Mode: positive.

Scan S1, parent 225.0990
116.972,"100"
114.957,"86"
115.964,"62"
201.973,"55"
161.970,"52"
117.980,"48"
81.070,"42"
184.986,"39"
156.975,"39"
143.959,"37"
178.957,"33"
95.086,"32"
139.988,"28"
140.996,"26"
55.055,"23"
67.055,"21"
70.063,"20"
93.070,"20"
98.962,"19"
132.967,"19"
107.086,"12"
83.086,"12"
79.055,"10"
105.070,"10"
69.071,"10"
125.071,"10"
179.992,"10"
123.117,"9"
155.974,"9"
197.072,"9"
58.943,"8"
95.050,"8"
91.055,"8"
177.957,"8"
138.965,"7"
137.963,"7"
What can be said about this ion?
Likely inorganic or metal-containing ion. A better scan would help confirm this. Estimated probability 0.78. It comes off at 8.0 min.

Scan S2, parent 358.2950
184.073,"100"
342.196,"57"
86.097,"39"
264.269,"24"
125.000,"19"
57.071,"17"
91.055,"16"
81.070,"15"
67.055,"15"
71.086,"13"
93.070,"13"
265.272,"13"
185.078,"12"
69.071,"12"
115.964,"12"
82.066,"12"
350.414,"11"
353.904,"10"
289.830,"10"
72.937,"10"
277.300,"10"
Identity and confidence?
By mass alone: 93.070 C7H9+, 91.055 C7H7+, 86.097 C5H12N+, 82.066 C5H8N+, 81.070 C6H9+, 71.086 C5H11+, 69.071 C5H9+, 67.055 C5H7+, 57.071 C4H9+. Often a marker: 91.055 (benzyl or tropylium); isomers are possible. It comes off at 8.0 min.

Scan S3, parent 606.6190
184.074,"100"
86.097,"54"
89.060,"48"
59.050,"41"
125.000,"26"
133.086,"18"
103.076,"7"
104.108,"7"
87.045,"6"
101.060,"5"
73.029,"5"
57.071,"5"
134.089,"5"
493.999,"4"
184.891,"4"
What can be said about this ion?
By mass alone: 104.108 C5H14NO+, 89.060 C4H9O2+, 87.045 C4H7O2+, 86.097 C5H12N+, 59.050 C3H7O+. Often a marker: 89.060 (polyethylene glycol unit); isomers are possible. It comes off at 8.0 min.

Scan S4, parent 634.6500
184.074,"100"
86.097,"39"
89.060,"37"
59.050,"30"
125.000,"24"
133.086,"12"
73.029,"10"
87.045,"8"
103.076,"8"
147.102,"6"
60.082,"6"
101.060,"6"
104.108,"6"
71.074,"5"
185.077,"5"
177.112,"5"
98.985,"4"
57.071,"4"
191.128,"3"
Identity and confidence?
By mass alone: 104.108 C5H14NO+, 89.060 C4H9O2+, 87.045 C4H7O2+, 86.097 C5H12N+, 73.029 C3H5O2+, 60.082 C3H10N+, 59.050 C3H7O+. Often a marker: 89.060 (polyethylene glycol unit); isomers are possible. It comes off at 8.0 min.

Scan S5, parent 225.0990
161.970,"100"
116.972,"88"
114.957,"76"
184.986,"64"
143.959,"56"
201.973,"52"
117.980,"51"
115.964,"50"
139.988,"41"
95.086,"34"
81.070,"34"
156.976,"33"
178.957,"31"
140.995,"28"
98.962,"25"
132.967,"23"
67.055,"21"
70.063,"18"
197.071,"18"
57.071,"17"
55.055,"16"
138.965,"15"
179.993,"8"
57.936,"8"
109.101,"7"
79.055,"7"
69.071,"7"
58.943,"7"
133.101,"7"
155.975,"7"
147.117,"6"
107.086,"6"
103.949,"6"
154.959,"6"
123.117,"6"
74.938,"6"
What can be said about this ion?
Likely inorganic or metal-containing ion. A better scan would help confirm this. Estimated probability 0.78. It comes off at 8.0 min.

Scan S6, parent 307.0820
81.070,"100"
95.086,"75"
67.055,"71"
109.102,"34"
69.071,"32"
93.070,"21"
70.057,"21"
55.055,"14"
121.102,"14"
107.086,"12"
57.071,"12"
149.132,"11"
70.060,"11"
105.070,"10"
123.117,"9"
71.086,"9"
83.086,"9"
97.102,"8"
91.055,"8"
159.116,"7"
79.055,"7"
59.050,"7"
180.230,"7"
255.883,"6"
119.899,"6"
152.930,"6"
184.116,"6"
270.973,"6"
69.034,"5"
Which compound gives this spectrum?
Candidate ion formulas, none certain: C15H15O7+ 0.71. If C15H15O7+: peaks explained: 107.086 C8H11+, 105.070 C8H9+, 95.086 C7H11+, 93.070 C7H9+, 91.055 C7H7+, 81.070 C6H9+, 79.055 C6H7+, 69.071 C5H9+, 69.034 C4H5O+, 67.055 C5H7+, 59.050 C3H7O+, 57.071 C4H9+, 55.055 C4H7+. It comes off at 8.0 min.

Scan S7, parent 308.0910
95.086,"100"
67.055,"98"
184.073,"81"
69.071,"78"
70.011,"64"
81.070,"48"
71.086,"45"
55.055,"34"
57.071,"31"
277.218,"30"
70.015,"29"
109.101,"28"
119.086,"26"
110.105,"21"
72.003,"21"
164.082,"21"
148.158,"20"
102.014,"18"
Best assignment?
By mass alone: 119.086 C9H11+, 109.101 C8H13+, 95.086 C7H11+, 81.070 C6H9+, 71.086 C5H11+, 69.071 C5H9+, 67.055 C5H7+, 57.071 C4H9+, 55.055 C4H7+. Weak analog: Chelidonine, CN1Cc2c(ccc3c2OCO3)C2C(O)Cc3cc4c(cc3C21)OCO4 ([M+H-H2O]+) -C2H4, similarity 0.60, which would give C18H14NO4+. It comes off at 8.0 min.

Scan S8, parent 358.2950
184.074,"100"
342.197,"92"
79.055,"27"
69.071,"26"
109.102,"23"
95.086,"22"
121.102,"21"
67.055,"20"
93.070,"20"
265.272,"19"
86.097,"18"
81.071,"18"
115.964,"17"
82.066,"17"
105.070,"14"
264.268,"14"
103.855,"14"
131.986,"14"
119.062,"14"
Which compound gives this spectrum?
By mass alone: 121.102 C9H13+, 109.102 C8H13+, 105.070 C8H9+, 95.086 C7H11+, 93.070 C7H9+, 86.097 C5H12N+, 82.066 C5H8N+, 81.071 C6H9+, 79.055 C6H7+, 69.071 C5H9+, 67.055 C5H7+. It comes off at 8.0 min.

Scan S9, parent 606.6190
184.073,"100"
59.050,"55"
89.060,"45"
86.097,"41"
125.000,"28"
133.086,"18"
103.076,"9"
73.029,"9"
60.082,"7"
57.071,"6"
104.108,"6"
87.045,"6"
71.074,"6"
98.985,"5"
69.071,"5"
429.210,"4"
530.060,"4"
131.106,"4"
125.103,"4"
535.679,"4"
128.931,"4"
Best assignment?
By mass alone: 104.108 C5H14NO+, 89.060 C4H9O2+, 87.045 C4H7O2+, 86.097 C5H12N+, 73.029 C3H5O2+, 69.071 C5H9+, 60.082 C3H10N+, 59.050 C3H7O+, 57.071 C4H9+. Often a marker: 89.060 (polyethylene glycol unit); isomers are possible. It comes off at 8.0 min.

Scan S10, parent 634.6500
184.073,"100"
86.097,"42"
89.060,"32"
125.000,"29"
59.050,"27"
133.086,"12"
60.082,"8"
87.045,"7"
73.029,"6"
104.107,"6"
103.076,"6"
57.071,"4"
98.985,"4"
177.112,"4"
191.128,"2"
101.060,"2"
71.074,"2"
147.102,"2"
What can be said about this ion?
By mass alone: 104.107 C5H14NO+, 89.060 C4H9O2+, 87.045 C4H7O2+, 86.097 C5H12N+, 73.029 C3H5O2+, 60.082 C3H10N+, 59.050 C3H7O+. Often a marker: 89.060 (polyethylene glycol unit); isomers are possible. It comes off at 8.0 min.

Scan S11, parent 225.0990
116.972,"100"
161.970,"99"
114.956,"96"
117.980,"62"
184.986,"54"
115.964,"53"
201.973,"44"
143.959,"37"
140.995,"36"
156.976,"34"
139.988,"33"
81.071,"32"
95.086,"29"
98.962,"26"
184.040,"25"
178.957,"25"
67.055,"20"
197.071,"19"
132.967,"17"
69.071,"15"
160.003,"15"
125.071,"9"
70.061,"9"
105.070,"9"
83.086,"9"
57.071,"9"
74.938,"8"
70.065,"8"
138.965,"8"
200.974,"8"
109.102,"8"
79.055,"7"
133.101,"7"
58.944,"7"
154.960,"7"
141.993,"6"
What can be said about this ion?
Likely inorganic or metal-containing ion. A better scan would help confirm this. Estimated probability 0.78. It comes off at 8.0 min.

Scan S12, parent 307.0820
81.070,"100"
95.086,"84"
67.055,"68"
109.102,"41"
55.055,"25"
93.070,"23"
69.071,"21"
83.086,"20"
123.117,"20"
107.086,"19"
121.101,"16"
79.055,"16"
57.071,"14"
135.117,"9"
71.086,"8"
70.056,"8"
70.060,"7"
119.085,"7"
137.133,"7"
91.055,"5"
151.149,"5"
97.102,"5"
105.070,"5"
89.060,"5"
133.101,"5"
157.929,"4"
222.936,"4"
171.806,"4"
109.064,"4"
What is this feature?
Ion formula probably C16H11N4O3+. This spectrum alone may not be enough to confirm it. It comes off at 8.0 min.

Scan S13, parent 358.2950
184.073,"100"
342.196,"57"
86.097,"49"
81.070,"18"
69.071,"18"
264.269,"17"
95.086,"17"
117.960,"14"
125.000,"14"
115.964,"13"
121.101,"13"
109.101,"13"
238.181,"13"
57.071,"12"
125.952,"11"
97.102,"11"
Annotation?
By mass alone: 109.101 C8H13+, 97.102 C7H13+, 95.086 C7H11+, 86.097 C5H12N+, 81.070 C6H9+, 69.071 C5H9+, 57.071 C4H9+. It comes off at 8.0 min.

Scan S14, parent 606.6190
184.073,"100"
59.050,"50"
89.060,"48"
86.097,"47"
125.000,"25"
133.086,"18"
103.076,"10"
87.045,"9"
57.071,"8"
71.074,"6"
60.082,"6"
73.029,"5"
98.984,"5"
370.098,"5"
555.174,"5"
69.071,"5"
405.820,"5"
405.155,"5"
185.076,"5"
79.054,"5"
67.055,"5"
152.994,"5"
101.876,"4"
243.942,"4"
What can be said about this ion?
By mass alone: 89.060 C4H9O2+, 87.045 C4H7O2+, 86.097 C5H12N+, 73.029 C3H5O2+, 60.082 C3H10N+, 59.050 C3H7O+, 57.071 C4H9+. Often a marker: 89.060 (polyethylene glycol unit); isomers are possible. It comes off at 8.0 min.

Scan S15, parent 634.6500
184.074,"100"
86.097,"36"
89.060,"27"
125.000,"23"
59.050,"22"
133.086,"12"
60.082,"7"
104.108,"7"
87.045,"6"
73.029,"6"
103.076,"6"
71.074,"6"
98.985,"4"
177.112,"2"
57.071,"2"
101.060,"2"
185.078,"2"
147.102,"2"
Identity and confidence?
By mass alone: 104.108 C5H14NO+, 89.060 C4H9O2+, 87.045 C4H7O2+, 86.097 C5H12N+, 73.029 C3H5O2+, 60.082 C3H10N+, 59.050 C3H7O+. Often a marker: 89.060 (polyethylene glycol unit); isomers are possible. It comes off at 8.0 min.

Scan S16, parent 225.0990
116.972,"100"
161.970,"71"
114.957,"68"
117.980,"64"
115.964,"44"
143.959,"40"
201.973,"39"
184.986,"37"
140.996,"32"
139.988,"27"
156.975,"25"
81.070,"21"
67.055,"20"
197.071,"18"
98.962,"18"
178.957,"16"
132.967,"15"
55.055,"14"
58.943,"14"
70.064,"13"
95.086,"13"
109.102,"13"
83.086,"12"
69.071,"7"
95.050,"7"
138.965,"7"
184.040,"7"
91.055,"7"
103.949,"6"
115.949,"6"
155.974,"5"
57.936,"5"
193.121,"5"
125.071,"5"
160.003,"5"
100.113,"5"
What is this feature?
Likely inorganic or metal-containing ion. A better scan would help confirm this. Estimated probability 0.78. It comes off at 8.0 min.

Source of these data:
Organism or sample type: Papio
MS platform: Q Exactive
Preparation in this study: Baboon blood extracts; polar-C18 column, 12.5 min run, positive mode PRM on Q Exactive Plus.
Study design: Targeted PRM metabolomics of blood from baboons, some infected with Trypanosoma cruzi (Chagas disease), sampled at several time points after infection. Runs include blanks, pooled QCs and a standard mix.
Material: blood
Method: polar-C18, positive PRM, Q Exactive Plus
Data set: Massive UTEP BB Pos PRM 04192019
Accession: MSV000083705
